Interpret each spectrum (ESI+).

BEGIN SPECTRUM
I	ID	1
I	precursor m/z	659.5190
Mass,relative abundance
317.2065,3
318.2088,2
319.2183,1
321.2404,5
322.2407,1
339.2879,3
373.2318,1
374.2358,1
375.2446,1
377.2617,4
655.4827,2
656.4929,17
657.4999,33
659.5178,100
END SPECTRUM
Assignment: The ion is C39H72NaO6+. This scan alone may not settle the call. Retention time: 9.1 min.

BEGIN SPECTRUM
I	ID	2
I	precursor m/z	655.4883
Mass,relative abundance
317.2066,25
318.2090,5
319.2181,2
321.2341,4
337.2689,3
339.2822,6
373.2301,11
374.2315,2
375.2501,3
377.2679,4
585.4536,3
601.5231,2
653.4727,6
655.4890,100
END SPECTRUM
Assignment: Ion formula probably C39H68NaO6+. Retention time: 9.1 min.
Peaks: 317.2066: C18H30NaO3+ | 337.2689: C19H38NaO3+ | 375.2501: C21H36NaO4+ | 655.4890: C39H68NaO6+ (precursor)

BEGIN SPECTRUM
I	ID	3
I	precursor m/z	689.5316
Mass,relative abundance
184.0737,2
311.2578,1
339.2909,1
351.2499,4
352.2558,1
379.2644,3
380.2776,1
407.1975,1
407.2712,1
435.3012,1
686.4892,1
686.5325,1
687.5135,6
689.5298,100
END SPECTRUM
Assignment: Ion formula probably C40H74NaO7+. This scan alone may not settle the call. Retention time: 9.1 min.

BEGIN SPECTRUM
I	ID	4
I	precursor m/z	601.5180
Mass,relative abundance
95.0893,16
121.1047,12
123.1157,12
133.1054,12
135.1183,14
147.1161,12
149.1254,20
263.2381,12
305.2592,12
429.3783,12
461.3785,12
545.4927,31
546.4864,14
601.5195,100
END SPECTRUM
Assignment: Ion formula probably C39H69O4+. Retention time: 9.2 min.

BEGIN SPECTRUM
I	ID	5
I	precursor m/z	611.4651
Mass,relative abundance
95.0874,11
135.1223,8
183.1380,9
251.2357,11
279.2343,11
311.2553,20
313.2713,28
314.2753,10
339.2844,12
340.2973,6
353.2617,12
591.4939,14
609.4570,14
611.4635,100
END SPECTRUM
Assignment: Ion formula probably C37H64NaO5+. This scan alone may not settle the call. Retention time: 9.2 min.

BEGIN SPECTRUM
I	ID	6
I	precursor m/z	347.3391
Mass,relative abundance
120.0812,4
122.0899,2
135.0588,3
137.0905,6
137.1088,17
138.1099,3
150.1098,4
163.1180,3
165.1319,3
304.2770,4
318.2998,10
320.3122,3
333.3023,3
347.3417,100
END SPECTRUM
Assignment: Low-mass fragments fit 137.1088 C8H13N2+, 120.0812 C8H10N+. Possible markers: 120.0812 (phenylalanine immonium). Retention time: 9.2 min.

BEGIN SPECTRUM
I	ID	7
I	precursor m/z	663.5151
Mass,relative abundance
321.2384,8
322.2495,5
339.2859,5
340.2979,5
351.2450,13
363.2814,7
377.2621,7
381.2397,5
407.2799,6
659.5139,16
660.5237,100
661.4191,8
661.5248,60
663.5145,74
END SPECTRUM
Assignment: Ion formula probably C38H72NaO7+. This scan alone may not settle the call. Much of the strong signal is not assigned to this ion. Retention time: 9.3 min.

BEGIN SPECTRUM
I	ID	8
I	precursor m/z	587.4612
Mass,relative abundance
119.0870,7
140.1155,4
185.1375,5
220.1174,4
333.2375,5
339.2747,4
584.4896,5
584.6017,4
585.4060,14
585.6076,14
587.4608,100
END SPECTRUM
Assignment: Ion formula probably C35H64NaO5+. This scan alone may not settle the call. Retention time: 9.4 min.

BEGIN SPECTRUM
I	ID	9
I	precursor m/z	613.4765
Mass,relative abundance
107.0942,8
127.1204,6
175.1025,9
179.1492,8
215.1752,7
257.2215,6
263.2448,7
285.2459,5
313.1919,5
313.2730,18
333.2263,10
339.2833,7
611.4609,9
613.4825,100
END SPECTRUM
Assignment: Ion formula probably C39H65O5+. This scan alone may not settle the call. Retention time: 9.5 min.

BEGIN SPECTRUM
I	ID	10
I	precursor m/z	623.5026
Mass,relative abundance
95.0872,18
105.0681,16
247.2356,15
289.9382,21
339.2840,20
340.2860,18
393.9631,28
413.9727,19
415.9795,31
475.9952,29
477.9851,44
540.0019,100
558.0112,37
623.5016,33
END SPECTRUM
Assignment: Low-mass fragments fit 95.0872 C7H11+. Retention time: 9.5 min.

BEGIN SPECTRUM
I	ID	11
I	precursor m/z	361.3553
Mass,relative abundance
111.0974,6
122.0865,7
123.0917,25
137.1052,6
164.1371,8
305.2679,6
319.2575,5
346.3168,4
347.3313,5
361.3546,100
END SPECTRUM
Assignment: Ion formula probably C24H45N2+. This scan alone may not settle the call. Retention time: 9.5 min.

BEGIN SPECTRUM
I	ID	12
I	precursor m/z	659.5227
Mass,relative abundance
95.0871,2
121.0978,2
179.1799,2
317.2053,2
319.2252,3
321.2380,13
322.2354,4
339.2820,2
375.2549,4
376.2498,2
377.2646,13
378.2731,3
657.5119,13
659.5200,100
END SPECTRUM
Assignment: Ion formula probably C39H72NaO6+. This scan alone may not settle the call. (p = 0.72). Retention time: 9.6 min.
Peaks: 95.0871: C7H11+ | 179.1799: C13H23+ | 321.2380: C18H34NaO3+ | 377.2646: C21H38NaO4+ | 659.5200: C39H72NaO6+ (precursor)

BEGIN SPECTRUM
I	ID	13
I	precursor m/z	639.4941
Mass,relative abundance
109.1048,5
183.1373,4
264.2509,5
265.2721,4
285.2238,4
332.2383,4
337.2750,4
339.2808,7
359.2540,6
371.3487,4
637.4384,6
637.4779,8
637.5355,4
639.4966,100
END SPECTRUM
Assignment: Ion formula probably C41H67O5+. This scan alone may not settle the call. Retention time: 9.6 min.

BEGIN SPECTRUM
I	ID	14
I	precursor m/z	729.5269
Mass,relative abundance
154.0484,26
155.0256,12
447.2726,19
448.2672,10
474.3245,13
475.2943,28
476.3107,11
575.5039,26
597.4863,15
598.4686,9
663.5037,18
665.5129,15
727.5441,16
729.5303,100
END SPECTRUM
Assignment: Losses from the precursor: CH2O2 + H2O to 665.5129, C5H8O4 to 597.4863. Retention time: 9.7 min.

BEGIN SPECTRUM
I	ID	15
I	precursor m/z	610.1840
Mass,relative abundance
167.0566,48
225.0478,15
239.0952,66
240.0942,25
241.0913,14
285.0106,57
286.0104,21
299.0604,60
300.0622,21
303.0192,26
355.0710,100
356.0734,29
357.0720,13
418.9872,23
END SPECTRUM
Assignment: Reads as siloxane background ion. This scan alone may not settle the call. (p = 0.93). Retention time: 9.7 min.

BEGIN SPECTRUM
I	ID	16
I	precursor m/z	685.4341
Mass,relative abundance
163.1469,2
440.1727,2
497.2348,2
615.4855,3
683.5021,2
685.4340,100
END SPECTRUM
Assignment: The ion is C42H63NaO4P+. This ion alone may not settle the call. Retention time: 9.8 min.

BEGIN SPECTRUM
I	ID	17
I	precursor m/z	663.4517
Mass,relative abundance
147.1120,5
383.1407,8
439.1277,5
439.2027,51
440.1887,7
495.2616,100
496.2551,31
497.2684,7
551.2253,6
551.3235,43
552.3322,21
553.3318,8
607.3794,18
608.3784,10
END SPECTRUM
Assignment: Ion formula probably C42H64O4P+. Retention time: 9.8 min.

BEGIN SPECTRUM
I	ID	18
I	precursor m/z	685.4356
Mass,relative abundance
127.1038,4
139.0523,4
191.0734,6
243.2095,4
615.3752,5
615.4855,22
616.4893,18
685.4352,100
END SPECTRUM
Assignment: Ion formula probably C42H63NaO4P+. This ion alone may not settle the call. Retention time: 10.0 min.

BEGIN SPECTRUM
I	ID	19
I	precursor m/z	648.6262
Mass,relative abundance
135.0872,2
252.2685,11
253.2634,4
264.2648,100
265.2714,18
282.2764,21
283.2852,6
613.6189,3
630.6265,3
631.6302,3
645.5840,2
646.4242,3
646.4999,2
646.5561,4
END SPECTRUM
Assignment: The ion is C42H82NO3+. This scan alone may not settle the call. Much of the strong signal is not assigned to this ion. Retention time: 11.4 min.

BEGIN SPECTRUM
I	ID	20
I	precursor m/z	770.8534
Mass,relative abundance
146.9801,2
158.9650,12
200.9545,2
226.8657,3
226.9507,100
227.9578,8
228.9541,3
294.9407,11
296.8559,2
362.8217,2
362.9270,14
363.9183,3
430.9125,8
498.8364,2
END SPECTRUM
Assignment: Reads as salt cluster ion (C11H7O18F6Na10+). (p = 0.90). Retention time: 12.3 min.

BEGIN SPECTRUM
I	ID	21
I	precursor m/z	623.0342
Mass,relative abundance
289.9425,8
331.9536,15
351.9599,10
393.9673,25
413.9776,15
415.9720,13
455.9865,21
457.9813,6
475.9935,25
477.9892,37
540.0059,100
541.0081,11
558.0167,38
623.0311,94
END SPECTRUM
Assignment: Tentative formulas, best first: C22H23O17S2+ 0.10. Retention time: 13.6 min.

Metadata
Source given for the study: animalia
Instrument: maXis
Preparation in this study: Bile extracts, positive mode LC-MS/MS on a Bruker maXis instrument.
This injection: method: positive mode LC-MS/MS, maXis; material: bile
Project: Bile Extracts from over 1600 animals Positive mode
